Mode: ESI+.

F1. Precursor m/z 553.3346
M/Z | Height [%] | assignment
86.0965 | 4 | 
98.0600 | 2 | 
130.0500 | 6 | C5H8NO3+
147.0765 | 29 | C5H11N2O3+
169.1339 | 3 | 
183.1493 | 14 | C10H19N2O+
197.1282 | 2 | 
211.1442 | 18 | C11H19N2O2+
227.1029 | 7 | C10H15N2O4+
244.1292 | 100 | C10H18N3O4+
310.2120 | 4 | 
343.1980 | 4 | 
553.3342 | 19 | precursor
ID: [M+H]+ of C26H44N6O7; a weak lead is CC(C)CC(N)C(=O)N1CCCC1C(=O)NC(C(=O)N1CCCC1C(=O)NC(CCC(N)=O)C(=O)O)C(C)C or something close to it. RT = 2.0 min.
Chance of each structure for C26H44N6O7 [M+H]+: 54% CC(C)CC(N)C(=O)N1CCCC1C(=O)NC(C(=O)N1CCCC1C(=O)NC(CCC(N)=O)C(=O)O)C(C)C; 7% CCC(C)C(N)C(=O)N1CCCC1C(=O)NC(C(=O)N1CCCC1C(=O)NC(CCC(N)=O)C(=O)O)C(C)C (in silico); 39% not listed

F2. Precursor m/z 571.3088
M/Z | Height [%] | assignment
86.0964 | 5 | C5H12N+
116.0707 | 2 | 
129.1025 | 3 | 
133.0608 | 7 | C4H9N2O3+
197.1283 | 6 | C10H17N2O2+
213.0869 | 12 | C9H13N2O4+
215.1392 | 22 | C10H19N2O3+
225.1245 | 3 | 
230.1136 | 100 | C9H16N3O4+
243.1336 | 12 | C11H19N2O4+
329.1819 | 5 | 
ID: [M+H]+ of C25H42N6O9; a weak lead is CCC(C)C(NC(=O)C(N)CCC(=O)O)C(=O)NC(C(=O)N1CCCC1C(=O)NC(CC(N)=O)C(=O)O)C(C)C or something close to it. Class: Polypeptides. RT = 1.8 min.
Chance of each structure for C25H42N6O9 [M+H]+: 28% CCC(C)C(NC(=O)C(N)CCC(=O)O)C(=O)NC(C(=O)N1CCCC1C(=O)NC(CC(N)=O)C(=O)O)C(C)C; 72% not listed

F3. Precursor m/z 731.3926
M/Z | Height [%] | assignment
84.0446 | 9 | C4H6NO+
84.0809 | 48 | C5H10N+
86.0966 | 8 | C5H12N+
102.0551 | 9 | C4H8NO2+
129.1022 | 100 | C6H13N2O+
197.1283 | 9 | C10H17N2O2+
214.1188 | 12 | C9H16N3O3+
216.0979 | 11 | C8H14N3O4+
222.1238 | 16 | C11H16N3O2+
226.0828 | 9 | 
240.1342 | 45 | C11H18N3O3+
243.1342 | 17 | C11H19N2O4+
244.0924 | 18 | C9H14N3O5+
256.1652 | 15 | C12H22N3O3+
258.1440 | 17 | C11H20N3O4+
321.1924 | 13 | C16H25N4O3+
339.2050 | 13 | C17H23N8+
343.1626 | 5 | 
357.2139 | 26 | 
454.2293 | 8 | 
713.3798 | 12 | 
731.3923 | 85 | precursor
ID: Likely formula C31H54N8O12 ([M+H]+, ion C31H55N8O12+). RT = 1.7 min

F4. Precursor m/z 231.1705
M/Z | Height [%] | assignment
84.0446 | 4 | 
86.0966 | 100 | C5H12N+
116.0707 | 3 | 
117.0742 | 3 | 
118.0751 | 4 | 
120.0806 | 6 | C8H10N+
132.1020 | 64 | C6H14NO2+ (C5H9NO lost)
185.1650 | 18 | C10H21N2O+ (CH2O2 lost)
186.0914 | 3 | 
231.1706 | 59 | precursor
ID: Likely formula C11H22N2O3 ([M+H]+, ion C11H23N2O3+). Class: Carboxylic acids and derivatives. RT = 1.2 min.
Chance of each structure for C11H22N2O3 [M+H]+: 30% CCCCNCC(=O)NC(C(=O)O)C(C)C; 12% Leucylvaline, CC(C)CC(N)C(=O)NC(C(=O)O)C(C)C; 7% H-Ile-Val-OH, CCC(C)C(N)C(=O)NC(C(=O)O)C(C)C; 4% Valylleucine, CC(C)CC(NC(=O)C(N)C(C)C)C(=O)O; 47% not listed

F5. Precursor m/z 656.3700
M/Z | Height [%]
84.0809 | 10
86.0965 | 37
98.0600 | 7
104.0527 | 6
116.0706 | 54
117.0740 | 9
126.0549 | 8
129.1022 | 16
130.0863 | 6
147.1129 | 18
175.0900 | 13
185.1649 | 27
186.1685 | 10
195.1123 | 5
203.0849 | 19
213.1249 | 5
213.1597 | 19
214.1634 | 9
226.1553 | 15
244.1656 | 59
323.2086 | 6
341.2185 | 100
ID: Small ions: 147.1129 C6H15N2O2+, 130.0863 C6H12NO2+, 129.1022 C6H13N2O+, 126.0549 C6H8NO2+, 116.0706 C5H10NO2+, 98.0600 C5H8NO+, 86.0965 C5H12N+, 84.0809 C5H10N+. Possible markers: 86.0965 (leucine or isoleucine immonium). Candidate ion formulas, none certain: C39H50N3O6+ (score 0.11, explains 82%). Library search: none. RT = 1.7 min

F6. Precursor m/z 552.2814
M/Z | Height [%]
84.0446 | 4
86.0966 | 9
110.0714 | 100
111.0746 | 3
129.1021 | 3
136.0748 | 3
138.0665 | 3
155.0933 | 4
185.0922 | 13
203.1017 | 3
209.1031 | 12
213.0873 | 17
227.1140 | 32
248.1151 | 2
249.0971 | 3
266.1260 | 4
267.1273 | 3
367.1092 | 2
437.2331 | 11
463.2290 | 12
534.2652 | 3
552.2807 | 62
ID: Small ions: 110.0714 C5H8N3+, 86.0966 C5H12N+. Possible markers: 110.0714 (histidine immonium). Formula: undetermined. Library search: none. RT = 1.6 min

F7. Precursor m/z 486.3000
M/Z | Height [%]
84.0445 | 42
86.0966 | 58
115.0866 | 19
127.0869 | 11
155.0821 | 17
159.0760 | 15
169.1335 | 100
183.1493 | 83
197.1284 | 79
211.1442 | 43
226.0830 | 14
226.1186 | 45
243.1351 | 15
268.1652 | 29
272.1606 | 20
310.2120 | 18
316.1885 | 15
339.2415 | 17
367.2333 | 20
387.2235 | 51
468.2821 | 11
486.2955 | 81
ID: Small ions: 169.1335 C9H17N2O+, 159.0760 C6H11N2O3+, 155.0821 C7H11N2O2+, 127.0869 C6H11N2O+, 115.0866 C5H11N2O+, 86.0966 C5H12N+, 84.0445 C4H6NO+. Possible markers: 86.0966 (leucine or isoleucine immonium), 84.0445 (glutamate or glutamine fragment). Candidate ion formulas, none certain: C24H44N3O5S+ (score 0.23, explains 86%). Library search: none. RT = 1.9 min

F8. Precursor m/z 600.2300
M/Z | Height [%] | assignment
86.0965 | 7 | C5H12N+
136.0755 | 5 | C8H10NO+
147.0770 | 7 | C5H11N2O3+
226.1192 | 6 | C10H16N3O3+
244.1294 | 10 | C10H18N3O4+
245.1123 | 20 | 
303.1321 | 8 | C14H20N2NaO4+
326.1150 | 38 | 
354.1090 | 30 | 
372.1191 | 27 | 
397.1510 | 8 | 
400.1809 | 31 | 
467.2634 | 87 | 
469.1392 | 6 | 
471.1702 | 7 | 
487.1457 | 100 | C17H28N4NaO9S+
487.2088 | 6 | 
495.2560 | 8 | 
513.2684 | 42 | 
538.2984 | 15 | 
582.2921 | 9 | 
600.2253 | 94 | precursor
ID: Likely formula C23H39N5O10S ([M+Na]+, ion C23H39N5NaO10S+). This ion alone may not settle the call. RT = 2.1 min

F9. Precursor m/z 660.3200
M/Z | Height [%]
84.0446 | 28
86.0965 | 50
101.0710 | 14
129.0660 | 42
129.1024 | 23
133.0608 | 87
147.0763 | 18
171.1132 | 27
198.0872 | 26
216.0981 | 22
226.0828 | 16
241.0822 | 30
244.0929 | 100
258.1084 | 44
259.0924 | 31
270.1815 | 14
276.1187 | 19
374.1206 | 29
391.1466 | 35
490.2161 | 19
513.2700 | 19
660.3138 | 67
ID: Small ions: 171.1132 C8H15N2O2+, 147.0763 C5H11N2O3+, 129.1024 C6H13N2O+, 129.0660 C5H9N2O2+, 101.0710 C4H9N2O+, 86.0965 C5H12N+, 84.0446 C4H6NO+. Possible markers: 86.0965 (leucine or isoleucine immonium), 84.0446 (glutamate or glutamine fragment). Formula: undetermined. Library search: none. RT = 1.7 min

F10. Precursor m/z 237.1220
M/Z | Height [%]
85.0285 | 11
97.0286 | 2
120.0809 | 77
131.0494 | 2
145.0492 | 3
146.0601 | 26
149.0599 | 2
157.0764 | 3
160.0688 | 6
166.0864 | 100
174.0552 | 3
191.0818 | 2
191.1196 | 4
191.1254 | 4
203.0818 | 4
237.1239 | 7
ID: Small ions: 120.0809 C8H10N+, 85.0285 C4H5O2+. Possible markers: 120.0809 (phenylalanine immonium). Formula: undetermined. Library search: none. RT = 1.1 min

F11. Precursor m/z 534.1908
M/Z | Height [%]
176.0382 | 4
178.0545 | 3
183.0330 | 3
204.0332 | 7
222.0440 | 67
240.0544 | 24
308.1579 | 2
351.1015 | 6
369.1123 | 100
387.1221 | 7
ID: Candidate ion formulas, none certain: C25H32N3O8S+ (score 0.23, explains 92%). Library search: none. RT = 0.6 min

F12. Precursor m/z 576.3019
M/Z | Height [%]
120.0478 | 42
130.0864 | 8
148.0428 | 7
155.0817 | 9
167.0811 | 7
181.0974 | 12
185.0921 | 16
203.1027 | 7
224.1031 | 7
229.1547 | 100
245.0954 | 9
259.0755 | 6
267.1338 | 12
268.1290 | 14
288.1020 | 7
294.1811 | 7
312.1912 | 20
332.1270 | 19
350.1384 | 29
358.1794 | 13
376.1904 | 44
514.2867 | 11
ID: Small ions: 155.0817 C7H11N2O2+, 130.0864 C6H12NO2+. Formula: undetermined. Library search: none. RT = 1.7 min

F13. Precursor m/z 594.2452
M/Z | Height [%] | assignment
84.0448 | 6 | C4H6NO+
86.0969 | 6 | C5H12N+
101.0714 | 14 | C4H9N2O+
104.0531 | 14 | C4H10NS+
128.1073 | 5 | C7H14NO+
132.1024 | 14 | C6H14NO2+
138.0550 | 79 | C7H8NO2+
148.0602 | 26 | C5H10NO4+
155.0816 | 6 | C7H11N2O2+
171.0767 | 46 | C7H11N2O3+
173.1286 | 100 | C8H17N2O2+
201.1227 | 30 | C9H17N2O3+
202.0533 | 22 | C8H12NO3S+
219.0799 | 71 | 
229.0657 | 5 | 
247.0748 | 33 | 
279.1012 | 10 | 
316.1500 | 64 | C13H22N3O6+
348.1243 | 7 | C9H22N3O11+
376.1173 | 5 | C14H22N3O7S+
394.1310 | 12 | 
523.2183 | 21 | C21H37N3O10S+•
ID: Likely formula C23H39N5O11S ([M+H]+, ion C23H40N5O11S+). RT = 1.5 min

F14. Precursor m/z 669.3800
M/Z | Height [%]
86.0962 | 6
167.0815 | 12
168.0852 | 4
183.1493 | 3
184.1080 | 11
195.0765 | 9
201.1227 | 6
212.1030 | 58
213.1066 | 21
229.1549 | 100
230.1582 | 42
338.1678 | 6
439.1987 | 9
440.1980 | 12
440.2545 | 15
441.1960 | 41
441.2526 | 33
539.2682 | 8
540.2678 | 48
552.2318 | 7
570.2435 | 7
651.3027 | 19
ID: Small ions: 167.0815 C8H11N2O2+, 86.0962 C5H12N+. Formula: undetermined. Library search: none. RT = 2.5 min

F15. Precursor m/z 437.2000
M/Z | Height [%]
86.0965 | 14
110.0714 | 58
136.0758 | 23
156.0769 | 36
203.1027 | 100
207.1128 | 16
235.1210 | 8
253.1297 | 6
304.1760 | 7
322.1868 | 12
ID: Small ions: 156.0769 C6H10N3O2+, 136.0758 C8H10NO+, 110.0714 C5H8N3+, 86.0965 C5H12N+. Possible markers: 136.0758 (tyrosine immonium), 110.0714 (histidine immonium). Formula: undetermined. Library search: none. RT = 0.8 min

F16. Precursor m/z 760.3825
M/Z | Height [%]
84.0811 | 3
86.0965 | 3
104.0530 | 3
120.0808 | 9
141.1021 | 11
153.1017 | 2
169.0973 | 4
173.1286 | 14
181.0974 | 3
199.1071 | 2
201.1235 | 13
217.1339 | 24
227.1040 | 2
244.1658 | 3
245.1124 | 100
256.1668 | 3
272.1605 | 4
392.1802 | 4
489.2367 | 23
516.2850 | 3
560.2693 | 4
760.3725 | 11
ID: Small ions: 173.1286 C8H17N2O2+, 141.1021 C7H13N2O+, 120.0808 C8H10N+. Formula: undetermined. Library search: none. RT = 2.4 min

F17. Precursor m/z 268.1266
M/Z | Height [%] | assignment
120.0805 | 3 | 
136.0618 | 35 | 
138.0160 | 5 | C4H5NNaO3+
155.0427 | 100 | C4H8N2NaO3+
209.0921 | 3 | 
222.0440 | 12 | 
222.1124 | 6 | 
240.0541 | 4 | 
250.0385 | 5 | 
251.1003 | 3 | 
268.1268 | 89 | precursor
ID: Likely formula C10H19N3O4 ([M+Na]+, ion C10H19N3NaO4+). Class: Carboxylic acids and derivatives. RT = 0.6 min.
Chance of each structure for C10H19N3O4 [M+Na]+: 9% Ile-Asn, CCC(C)C(N)C(=O)NC(CC(N)=O)C(=O)O; 5% leucylasparagine, CC(C)CC(N)C(=O)NC(CC(N)=O)C(=O)O; 86% not listed

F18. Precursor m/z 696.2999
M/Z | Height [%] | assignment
169.0584 | 2 | C5H10N2NaO3+
269.0934 | 3 | 
336.1718 | 13 | 
364.1683 | 2 | 
379.1933 | 9 | 
382.1763 | 8 | 
384.1183 | 1 | 
450.2312 | 6 | 
451.1937 | 3 | 
464.2263 | 5 | 
465.2121 | 8 | 
493.2049 | 4 | 
497.2005 | 2 | 
510.2355 | 34 | 
564.2499 | 2 | C26H38N5O7S+
581.1866 | 2 | 
581.2729 | 38 | C24H42N6NaO7S+
597.2637 | 5 | 
607.2526 | 2 | 
625.2618 | 15 | C25H42N6NaO9S+ (C3H5NO lost)
635.2804 | 1 | 
696.3004 | 100 | precursor
ID: Likely formula C28H47N7O10S ([M+Na]+, ion C28H47N7NaO10S+). Class: Polypeptides. RT = 2.2 min

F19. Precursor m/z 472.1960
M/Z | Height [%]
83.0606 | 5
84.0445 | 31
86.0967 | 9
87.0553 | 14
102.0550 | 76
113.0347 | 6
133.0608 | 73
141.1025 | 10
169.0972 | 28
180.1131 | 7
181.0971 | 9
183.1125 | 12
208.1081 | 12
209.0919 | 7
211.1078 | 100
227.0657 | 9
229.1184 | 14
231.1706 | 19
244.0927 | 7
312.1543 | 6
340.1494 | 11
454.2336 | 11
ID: Small ions: 169.0972 C8H13N2O2+, 141.1025 C7H13N2O+, 113.0347 C4H5N2O2+, 102.0550 C4H8NO2+, 87.0553 C3H7N2O+, 86.0967 C5H12N+, 84.0445 C4H6NO+, 83.0606 C4H7N2+. Possible markers: 84.0445 (glutamate or glutamine fragment). Formula: undetermined. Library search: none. RT = 1.3 min

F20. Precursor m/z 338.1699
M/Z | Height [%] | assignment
84.0445 | 100 | C4H6NO+
84.0808 | 4 | 
86.0965 | 27 | C5H12N+
102.0551 | 63 | C4H8NO2+
112.0869 | 14 | C5H10N3+
120.0806 | 35 | C8H10N+
129.1022 | 4 | 
130.0499 | 64 | C5H8NO3+
140.0819 | 4 | 
148.0605 | 52 | C5H10NO4+
157.1086 | 8 | 
166.0865 | 31 | C9H12NO2+
195.0742 | 25 | C7H12N2NaO3+
195.1127 | 9 | C10H15N2O2+
227.1022 | 8 | C10H15N2O4+
241.0814 | 19 | C10H13N2O5+ (C4H12NNa lost)
241.1303 | 23 | 
258.1562 | 15 | 
269.1238 | 10 | 
286.1507 | 41 | 
294.1421 | 41 | C12H21N3NaO4+ (C2H4O lost)
338.1686 | 36 | precursor
ID: Tentative composition C14H25N3NaO5+. A better scan would help confirm this. RT = 0.6 min

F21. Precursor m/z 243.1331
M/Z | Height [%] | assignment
84.0445 | 47 | C4H6NO+
86.0965 | 83 | C5H12N+
121.0648 | 8 | C8H9O+
129.0658 | 48 | C5H9N2O2+
141.0656 | 2 | 
169.1336 | 6 | C9H17N2O+ (C2H2O3 lost)
197.1284 | 100 | C10H17N2O2+ (CH2O2 lost)
225.1235 | 38 | C11H17N2O3+ (H2O lost)
243.1316 | 4 | precursor
ID: Likely formula C11H18N2O4 ([M+H]+, ion C11H19N2O4+). Class: Carboxylic acids and derivatives. RT = 1.7 min.
Chance of each structure for C11H18N2O4 [M+H]+: 6% 3-(5-butan-2-yl-3,6-dioxopiperazin-2-yl)propanoic acid, CCC(C)C1NC(=O)C(CCC(=O)O)NC1=O; 6% PyroglutamylIsoleucine, CCC(C)C(NC(=O)C1CCC(=O)N1)C(=O)O; 5% Pyroglutamylleucine, CC(C)CC(NC(=O)C1CCC(=O)N1)C(=O)O; 83% not listed

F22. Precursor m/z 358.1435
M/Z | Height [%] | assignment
84.0445 | 22 | C4H6NO+
84.0807 | 3 | 
86.0966 | 14 | C5H12N+
102.0547 | 7 | C4H8NO2+
104.0528 | 40 | C4H10NS+
116.0706 | 3 | 
132.1018 | 5 | C6H14NO2+
133.0318 | 31 | C5H9O2S+
150.0584 | 89 | C5H12NO2S+
181.0971 | 100 | C9H13N2O2+
197.1285 | 11 | C10H17N2O2+
199.1078 | 38 | C9H15N2O3+
209.0921 | 57 | C10H13N2O3+
227.1029 | 34 | C10H15N2O4+
243.1340 | 19 | C11H19N2O4+
245.1119 | 2 | 
247.1105 | 6 | C10H19N2O3S+
261.1439 | 4 | 
340.1328 | 4 | C15H22N3O4S+ (H2O lost)
ID: Tentative composition C15H24N3O5S+. RT = 1.7 min

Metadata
Listed for the study as a whole: Pseudomonas, Bacillus
Acquired on: Q Exactive
This injection: medium: LB; time: 24 hours
Study: Pseud Bac timecourse
MassIVE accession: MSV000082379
